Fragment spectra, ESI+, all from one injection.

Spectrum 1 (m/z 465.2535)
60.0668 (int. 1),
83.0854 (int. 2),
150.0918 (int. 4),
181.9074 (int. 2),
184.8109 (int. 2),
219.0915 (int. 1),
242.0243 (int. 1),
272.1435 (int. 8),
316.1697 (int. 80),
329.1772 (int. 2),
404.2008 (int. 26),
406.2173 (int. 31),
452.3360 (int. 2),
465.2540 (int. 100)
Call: Ranked ion formulas (unconfirmed): C31H33N2O2+ (score 0.69, explains 85%). Top candidate: [M+H]+ of C31H32N2O2. Assuming C31H33N2O2+: fragments: 406.2173 C29H28NO+, 404.2008 C29H26NO+, 316.1697 C22H22NO+, 272.1435 C20H18N+, 150.0918 C9H12NO+. Retention 221 s.

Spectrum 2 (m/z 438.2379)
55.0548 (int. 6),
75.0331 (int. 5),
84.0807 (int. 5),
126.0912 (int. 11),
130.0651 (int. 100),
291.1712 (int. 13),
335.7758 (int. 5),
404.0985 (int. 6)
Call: C25H32N3O4+; most likely C25H31N3O4 as [M+H]+. No structure assigned. Retention 224 s.
Peak assignments: m/z 55.0548 C4H7+; m/z 84.0807 C5H10N+; m/z 126.0912 C7H12NO+; m/z 130.0651 C9H8N+; m/z 291.1712 C16H23N2O3+

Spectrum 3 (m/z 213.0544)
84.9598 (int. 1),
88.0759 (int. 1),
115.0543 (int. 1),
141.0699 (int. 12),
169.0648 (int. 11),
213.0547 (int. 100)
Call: [M+H]+ of C13H8O3, probably urolithin B, O=c1oc2cc(O)ccc2c2ccccc12. Retention 231 s.
Peak assignments: m/z 115.0543 C9H7+ loss of C4H2O3; m/z 141.0699 C11H9+ loss of C2O3; m/z 169.0648 C12H9O+ loss of CO2; m/z 213.0547 C13H9O3+ (precursor)
Possible structures for C13H8O3 [M+H]+ (probability): urolithin B, O=c1oc2cc(O)ccc2c2ccccc12, p=81%; benzo[d][1,3]benzodioxepin-6-one, O=C1Oc2ccccc2-c2ccccc2O1, p=4%; O=C1Oc2ccc(cc2)-c2cccc(c2)O1, p=3%; not listed, p=12%

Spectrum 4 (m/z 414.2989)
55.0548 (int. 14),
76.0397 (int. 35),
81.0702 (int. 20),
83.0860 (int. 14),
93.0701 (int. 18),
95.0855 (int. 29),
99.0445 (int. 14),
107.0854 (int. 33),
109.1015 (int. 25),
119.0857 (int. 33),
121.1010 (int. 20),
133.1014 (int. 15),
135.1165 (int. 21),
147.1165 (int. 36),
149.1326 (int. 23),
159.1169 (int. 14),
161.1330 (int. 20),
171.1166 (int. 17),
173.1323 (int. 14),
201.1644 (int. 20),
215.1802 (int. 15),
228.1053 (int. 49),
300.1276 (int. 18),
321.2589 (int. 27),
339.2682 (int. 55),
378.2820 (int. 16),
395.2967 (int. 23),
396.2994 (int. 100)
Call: Mass differences fit C2H5NO2 to 339.2682. By mass alone: 173.1323 C13H17+, 171.1166 C13H15+, 161.1330 C12H17+, 159.1169 C12H15+, 149.1326 C11H17+, 147.1165 C11H15+, 135.1165 C10H15+, 133.1014 C10H13+, 121.1010 C9H13+, 119.0857 C9H11+, 109.1015 C8H13+, 107.0854 C8H11+, 99.0445 C5H7O2+, 95.0855 C7H11+, 93.0701 C7H9+, 83.0860 C6H11+, 81.0702 C6H9+, 76.0397 C2H6NO2+, 55.0548 C4H7+. Retention 238 s.

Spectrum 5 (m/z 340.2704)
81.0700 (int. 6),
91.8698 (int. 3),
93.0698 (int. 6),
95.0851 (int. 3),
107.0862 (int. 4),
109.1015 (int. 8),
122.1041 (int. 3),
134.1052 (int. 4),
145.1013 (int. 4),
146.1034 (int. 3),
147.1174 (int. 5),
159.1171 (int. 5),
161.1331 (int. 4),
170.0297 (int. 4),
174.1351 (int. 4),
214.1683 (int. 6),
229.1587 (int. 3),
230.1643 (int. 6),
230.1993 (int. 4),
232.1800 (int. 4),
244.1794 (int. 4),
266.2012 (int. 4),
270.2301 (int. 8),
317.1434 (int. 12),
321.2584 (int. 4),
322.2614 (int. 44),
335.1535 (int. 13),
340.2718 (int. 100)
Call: Mass differences fit H2O to 322.2614. Ranked ion formulas (unconfirmed): C17H34N5O2+ (score 0.81, explains 79%). Top candidate: [M+H]+ of C17H33N5O2. Assuming C17H34N5O2+: assigned ions: 322.2614 C17H32N5O+, 232.1800 C14H22N3+, 230.1643 C14H20N3+, 174.1351 C6H16N5O+, 161.1331 C12H17+, 159.1171 C12H15+, 147.1174 C11H15+, 145.1013 C11H13+, 109.1015 C8H13+, 107.0862 C8H11+, 95.0851 C7H11+, 93.0698 C7H9+, 81.0700 C6H9+. Retention 278 s.

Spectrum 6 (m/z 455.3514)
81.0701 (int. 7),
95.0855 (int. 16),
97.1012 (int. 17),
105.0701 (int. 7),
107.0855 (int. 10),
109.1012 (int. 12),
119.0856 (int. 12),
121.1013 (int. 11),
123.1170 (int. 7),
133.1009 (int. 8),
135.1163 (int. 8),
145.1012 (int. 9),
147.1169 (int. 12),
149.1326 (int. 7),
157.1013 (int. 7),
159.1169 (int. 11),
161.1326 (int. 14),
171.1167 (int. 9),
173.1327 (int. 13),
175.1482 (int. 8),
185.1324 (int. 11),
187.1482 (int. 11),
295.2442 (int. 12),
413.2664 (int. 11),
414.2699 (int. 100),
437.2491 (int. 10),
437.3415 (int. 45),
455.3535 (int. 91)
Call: Best ion formula, uncertain: C30H47O3+. Retention 280 s.
Peak assignments: m/z 81.0701 C6H9+; m/z 95.0855 C7H11+; m/z 97.1012 C7H13+; m/z 105.0701 C8H9+; m/z 107.0855 C8H11+; m/z 109.1012 C8H13+; m/z 119.0856 C9H11+; m/z 121.1013 C9H13+; m/z 123.1170 C9H15+; m/z 133.1009 C10H13+; m/z 135.1163 C10H15+; m/z 145.1012 C11H13+; m/z 147.1169 C11H15+; m/z 149.1326 C11H17+; m/z 157.1013 C12H13+; m/z 159.1169 C12H15+; m/z 161.1326 C12H17+; m/z 171.1167 C13H15+; m/z 173.1327 C13H17+; m/z 175.1482 C13H19+; m/z 185.1324 C14H17+; m/z 187.1482 C14H19+; m/z 437.3415 C30H45O2+ loss of H2O; m/z 455.3535 C30H47O3+ (precursor)

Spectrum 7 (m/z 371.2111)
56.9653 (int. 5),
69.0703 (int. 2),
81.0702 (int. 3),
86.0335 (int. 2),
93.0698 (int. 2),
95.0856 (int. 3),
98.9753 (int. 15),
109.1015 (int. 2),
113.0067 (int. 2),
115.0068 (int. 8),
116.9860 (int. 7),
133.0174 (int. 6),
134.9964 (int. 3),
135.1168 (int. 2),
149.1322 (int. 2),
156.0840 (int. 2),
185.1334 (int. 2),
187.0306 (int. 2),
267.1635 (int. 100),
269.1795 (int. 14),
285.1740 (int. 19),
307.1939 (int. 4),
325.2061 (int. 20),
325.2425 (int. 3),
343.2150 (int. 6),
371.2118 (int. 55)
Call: Mass differences fit CH2O2 to 325.2061. Ranked ion formulas (unconfirmed): C17H31N4O3S+ (score 0.31, explains 80%); C16H37O5P2+ (score 0.11, explains 87%). Retention 314 s.

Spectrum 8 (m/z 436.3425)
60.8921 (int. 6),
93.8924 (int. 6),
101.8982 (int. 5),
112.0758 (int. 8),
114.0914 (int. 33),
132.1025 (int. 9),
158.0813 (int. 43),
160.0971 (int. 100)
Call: Best ion formula, uncertain: C26H46NO4+. Retention 317 s.
Peak assignments: m/z 112.0758 C6H10NO+; m/z 114.0914 C6H12NO+; m/z 132.1025 C6H14NO2+; m/z 158.0813 C7H12NO3+; m/z 160.0971 C7H14NO3+

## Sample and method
Sample origin: Homo sapiens
MS platform: Q Exactive
Treatment: Rox diet
Material: feces
Clinical group: rheumatoid arthritis
Title: Pilot Data - Human Rheumatoid arthritis
Repository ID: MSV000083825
